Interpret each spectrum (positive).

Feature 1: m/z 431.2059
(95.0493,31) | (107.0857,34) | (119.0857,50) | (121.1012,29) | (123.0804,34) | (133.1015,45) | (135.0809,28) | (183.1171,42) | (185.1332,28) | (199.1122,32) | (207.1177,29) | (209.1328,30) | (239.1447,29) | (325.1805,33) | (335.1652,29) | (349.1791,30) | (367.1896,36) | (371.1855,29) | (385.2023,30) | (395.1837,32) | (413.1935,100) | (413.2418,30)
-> Precursor loses C2H4O2 to 371.1855, CH2O2 + H2O to 367.1896. By mass alone: 135.0809 C9H11O+, 133.1015 C10H13+, 123.0804 C8H11O+, 121.1012 C9H13+, 119.0857 C9H11+, 107.0857 C8H11+, 95.0493 C6H7O+. No formula scored well. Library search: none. tR 7.9 min.

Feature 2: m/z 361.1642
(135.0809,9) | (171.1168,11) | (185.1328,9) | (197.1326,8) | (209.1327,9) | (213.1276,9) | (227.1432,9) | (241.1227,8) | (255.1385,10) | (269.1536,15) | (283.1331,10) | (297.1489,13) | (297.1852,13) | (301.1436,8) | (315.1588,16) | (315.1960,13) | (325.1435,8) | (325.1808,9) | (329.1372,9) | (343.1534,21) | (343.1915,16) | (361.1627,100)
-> Likely formula C20H24O6 ([M+H]+, ion C20H25O6+). tR 7.8 min.
Peak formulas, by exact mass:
  m/z 135.0809 C9H11O+
  m/z 171.1168 C13H15+
  m/z 185.1328 C14H17+
  m/z 197.1326 C15H17+
  m/z 209.1327 C16H17+
  m/z 213.1276 C15H17O+
  m/z 227.1432 C16H19O+
  m/z 241.1227 C16H17O2+
  m/z 255.1385 C17H19O2+
  m/z 269.1536 C18H21O2+
  m/z 283.1331 C18H19O3+
  m/z 297.1489 C19H21O3+
  m/z 301.1436 C18H21O4+
  m/z 315.1588 C19H23O4+
  m/z 325.1435 C20H21O4+
  m/z 343.1534 C20H23O5+
  m/z 361.1627 C20H25O6+ precursor

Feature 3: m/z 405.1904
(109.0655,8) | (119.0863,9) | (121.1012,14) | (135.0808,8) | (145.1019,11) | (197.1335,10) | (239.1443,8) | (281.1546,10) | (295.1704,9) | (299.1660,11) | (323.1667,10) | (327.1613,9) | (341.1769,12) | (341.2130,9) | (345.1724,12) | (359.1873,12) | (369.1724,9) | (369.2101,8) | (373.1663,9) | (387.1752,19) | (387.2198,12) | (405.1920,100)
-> Ion formula C22H29O7+; adduct and structure open. tR 7.8 min.
Peak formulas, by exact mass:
  m/z 109.0655 C7H9O+
  m/z 119.0863 C9H11+
  m/z 121.1012 C9H13+
  m/z 135.0808 C9H11O+
  m/z 145.1019 C11H13+
  m/z 197.1335 C15H17+
  m/z 281.1546 C19H21O2+
  m/z 405.1920 C22H29O7+ precursor

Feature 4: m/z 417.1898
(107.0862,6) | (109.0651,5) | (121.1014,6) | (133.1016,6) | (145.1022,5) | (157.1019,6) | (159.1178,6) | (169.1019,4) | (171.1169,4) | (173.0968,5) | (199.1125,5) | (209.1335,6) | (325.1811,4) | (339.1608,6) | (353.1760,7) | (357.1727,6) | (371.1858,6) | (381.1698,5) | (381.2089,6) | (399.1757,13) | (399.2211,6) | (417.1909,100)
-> Ion formula probably C23H29O7+. tR 7.8 min.
Peak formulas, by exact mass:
  m/z 107.0862 C8H11+
  m/z 109.0651 C7H9O+
  m/z 121.1014 C9H13+
  m/z 133.1016 C10H13+
  m/z 145.1022 C11H13+
  m/z 157.1019 C12H13+
  m/z 159.1178 C12H15+
  m/z 169.1019 C13H13+
  m/z 171.1169 C13H15+
  m/z 173.0968 C12H13O+
  m/z 199.1125 C14H15O+
  m/z 209.1335 C16H17+
  m/z 371.1858 C22H27O5+
  m/z 381.1698 C23H25O5+
  m/z 417.1909 C23H29O7+ precursor

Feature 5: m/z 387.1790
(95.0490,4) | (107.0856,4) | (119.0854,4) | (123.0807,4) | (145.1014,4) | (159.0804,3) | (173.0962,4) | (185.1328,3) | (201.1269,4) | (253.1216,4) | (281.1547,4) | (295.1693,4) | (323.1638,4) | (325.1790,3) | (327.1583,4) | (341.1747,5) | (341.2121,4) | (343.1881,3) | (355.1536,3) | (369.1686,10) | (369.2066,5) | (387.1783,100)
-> Ion formula probably C22H27O6+. This scan alone may not settle the call. tR 7.8 min.
Peak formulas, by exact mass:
  m/z 95.0490 C6H7O+
  m/z 107.0856 C8H11+
  m/z 119.0854 C9H11+
  m/z 123.0807 C8H11O+
  m/z 145.1014 C11H13+
  m/z 159.0804 C11H11O+
  m/z 173.0962 C12H13O+
  m/z 185.1328 C14H17+
  m/z 201.1269 C14H17O+
  m/z 253.1216 C17H17O2+
  m/z 295.1693 C20H23O2+
  m/z 323.1638 C21H23O3+
  m/z 325.1790 C21H25O3+
  m/z 327.1583 C20H23O4+
  m/z 341.1747 C21H25O4+
  m/z 355.1536 C21H23O5+
  m/z 387.1783 C22H27O6+ precursor

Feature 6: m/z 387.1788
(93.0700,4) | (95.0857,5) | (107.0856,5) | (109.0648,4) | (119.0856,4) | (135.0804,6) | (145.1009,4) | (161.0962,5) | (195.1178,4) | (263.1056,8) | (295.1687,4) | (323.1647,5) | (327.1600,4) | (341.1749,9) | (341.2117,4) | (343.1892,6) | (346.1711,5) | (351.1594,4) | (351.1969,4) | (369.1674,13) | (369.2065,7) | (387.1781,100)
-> Ion formula C22H27O6+; adduct and structure open. This scan alone may not settle the call. tR 7.9 min.
Peak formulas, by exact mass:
  m/z 93.0700 C7H9+
  m/z 95.0857 C7H11+
  m/z 107.0856 C8H11+
  m/z 109.0648 C7H9O+
  m/z 119.0856 C9H11+
  m/z 135.0804 C9H11O+
  m/z 145.1009 C11H13+
  m/z 161.0962 C11H13O+
  m/z 195.1178 C15H15+
  m/z 295.1687 C20H23O2+
  m/z 323.1647 C21H23O3+
  m/z 327.1600 C20H23O4+
  m/z 341.1749 C21H25O4+
  m/z 351.1594 C22H23O4+
  m/z 387.1781 C22H27O6+ precursor

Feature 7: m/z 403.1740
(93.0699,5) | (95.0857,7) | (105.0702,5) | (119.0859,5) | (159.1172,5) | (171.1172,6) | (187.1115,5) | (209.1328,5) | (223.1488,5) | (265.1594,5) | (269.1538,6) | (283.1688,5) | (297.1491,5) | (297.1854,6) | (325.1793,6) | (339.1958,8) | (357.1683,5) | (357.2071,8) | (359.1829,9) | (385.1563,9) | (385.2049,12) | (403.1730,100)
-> Ion formula probably C22H27O7+. This scan alone may not settle the call. tR 7.8 min.
Peak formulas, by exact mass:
  m/z 93.0699 C7H9+
  m/z 95.0857 C7H11+
  m/z 105.0702 C8H9+
  m/z 119.0859 C9H11+
  m/z 159.1172 C12H15+
  m/z 171.1172 C13H15+
  m/z 187.1115 C13H15O+
  m/z 209.1328 C16H17+
  m/z 223.1488 C17H19+
  m/z 265.1594 C19H21O+
  m/z 269.1538 C18H21O2+
  m/z 283.1688 C19H23O2+
  m/z 297.1491 C19H21O3+
  m/z 297.1854 C20H25O2+
  m/z 325.1793 C21H25O3+
  m/z 403.1730 C22H27O7+ precursor

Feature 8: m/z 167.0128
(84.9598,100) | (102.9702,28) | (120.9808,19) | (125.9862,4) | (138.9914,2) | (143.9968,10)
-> Reads as inorganic or metal-containing ion. tR 7.8 min.

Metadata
Source given for the study: environmental samples
Instrument: Q Exactive
Material: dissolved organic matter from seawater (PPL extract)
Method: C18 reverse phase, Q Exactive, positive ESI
Extract: solid phase extraction (PPL), methanol
Title: Lab ETNP 2017 and 2018
Accession: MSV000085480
